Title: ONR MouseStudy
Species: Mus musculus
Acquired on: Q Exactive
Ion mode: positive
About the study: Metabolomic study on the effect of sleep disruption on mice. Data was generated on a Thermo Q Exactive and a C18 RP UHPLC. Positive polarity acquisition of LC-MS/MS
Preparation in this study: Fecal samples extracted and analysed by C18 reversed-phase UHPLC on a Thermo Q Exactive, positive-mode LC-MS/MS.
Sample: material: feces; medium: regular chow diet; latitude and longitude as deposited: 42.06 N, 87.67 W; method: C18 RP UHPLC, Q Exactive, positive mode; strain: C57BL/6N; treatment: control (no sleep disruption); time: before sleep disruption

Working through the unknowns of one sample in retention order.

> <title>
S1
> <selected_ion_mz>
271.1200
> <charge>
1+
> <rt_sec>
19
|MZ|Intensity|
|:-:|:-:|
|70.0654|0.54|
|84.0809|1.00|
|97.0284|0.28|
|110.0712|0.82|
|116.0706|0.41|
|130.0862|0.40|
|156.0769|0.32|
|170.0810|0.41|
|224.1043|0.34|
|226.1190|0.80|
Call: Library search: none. No formula scored well. Fragments with one fitting formula: 116.0706 C5H10NO2+, 84.0809 C5H10N+, 70.0654 C4H8N+.

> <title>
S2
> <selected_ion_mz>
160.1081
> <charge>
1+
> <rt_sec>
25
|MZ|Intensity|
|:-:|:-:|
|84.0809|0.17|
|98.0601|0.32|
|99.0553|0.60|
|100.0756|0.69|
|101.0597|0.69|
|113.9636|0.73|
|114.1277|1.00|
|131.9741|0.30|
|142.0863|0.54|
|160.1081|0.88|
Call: C6H14N3O2+; most likely C6H13N3O2 as [M+H]+. No structure assigned.

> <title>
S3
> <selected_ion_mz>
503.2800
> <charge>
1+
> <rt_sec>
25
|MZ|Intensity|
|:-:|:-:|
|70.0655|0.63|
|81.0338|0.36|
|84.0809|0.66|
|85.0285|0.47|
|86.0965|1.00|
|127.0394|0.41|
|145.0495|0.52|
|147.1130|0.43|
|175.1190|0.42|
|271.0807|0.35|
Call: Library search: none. No formula scored well. Fragments with one fitting formula: 86.0965 C5H12N+, 85.0285 C4H5O2+, 84.0809 C5H10N+, 70.0655 C4H8N+.

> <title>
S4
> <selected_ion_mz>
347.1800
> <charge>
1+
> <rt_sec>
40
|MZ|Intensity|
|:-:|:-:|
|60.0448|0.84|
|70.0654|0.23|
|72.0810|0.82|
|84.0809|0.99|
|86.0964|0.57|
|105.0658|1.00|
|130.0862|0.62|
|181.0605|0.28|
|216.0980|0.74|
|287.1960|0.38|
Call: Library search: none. Ranked ion formulas (unconfirmed): C15H27N2O7+ (93% of fragment height). Fragments with one fitting formula: 86.0964 C5H12N+, 84.0809 C5H10N+, 72.0810 C4H10N+, 70.0654 C4H8N+, 60.0448 C2H6NO+.

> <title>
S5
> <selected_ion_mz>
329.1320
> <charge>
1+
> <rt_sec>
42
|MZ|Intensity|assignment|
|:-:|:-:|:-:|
|70.0654|0.90|C4H8N+|
|72.0810|0.52|C4H10N+|
|84.0809|1.00|C5H10N+|
|86.0965|0.52|C5H12N+|
|110.0713|0.57||
|116.0705|0.32|C5H10NO2+|
|130.0862|0.45|C6H12NO2+|
|134.0964|0.82|C9H12N+|
|180.0882|0.24||
|197.1288|0.35|C10H17N2O2+|
Call: Best ion formula, uncertain: C12H22N2NaO7+. Another ion of the same compound would help confirm this.

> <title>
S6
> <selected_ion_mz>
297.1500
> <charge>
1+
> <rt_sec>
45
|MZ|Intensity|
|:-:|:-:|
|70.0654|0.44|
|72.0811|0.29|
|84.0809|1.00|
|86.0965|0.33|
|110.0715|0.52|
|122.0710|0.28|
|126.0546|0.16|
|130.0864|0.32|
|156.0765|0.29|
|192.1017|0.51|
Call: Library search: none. No formula scored well. Fragments with one fitting formula: 86.0965 C5H12N+, 84.0809 C5H10N+, 72.0811 C4H10N+, 70.0654 C4H8N+.

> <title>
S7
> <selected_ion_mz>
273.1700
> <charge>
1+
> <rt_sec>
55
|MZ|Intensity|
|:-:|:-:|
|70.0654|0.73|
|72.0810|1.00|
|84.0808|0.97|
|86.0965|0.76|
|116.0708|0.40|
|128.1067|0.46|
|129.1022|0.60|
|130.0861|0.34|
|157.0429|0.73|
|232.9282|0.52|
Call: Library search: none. No formula scored well. Fragments with one fitting formula: 86.0965 C5H12N+, 84.0808 C5H10N+, 72.0810 C4H10N+, 70.0654 C4H8N+.

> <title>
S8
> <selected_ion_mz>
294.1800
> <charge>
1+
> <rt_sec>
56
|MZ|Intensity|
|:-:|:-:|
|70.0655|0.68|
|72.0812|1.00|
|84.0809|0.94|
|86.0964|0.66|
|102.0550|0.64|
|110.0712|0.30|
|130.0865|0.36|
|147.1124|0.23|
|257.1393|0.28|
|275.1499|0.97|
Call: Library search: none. No formula scored well. Fragments with one fitting formula: 147.1124 C6H15N2O2+, 102.0550 C4H8NO2+, 86.0964 C5H12N+, 84.0809 C5H10N+, 72.0812 C4H10N+, 70.0655 C4H8N+.
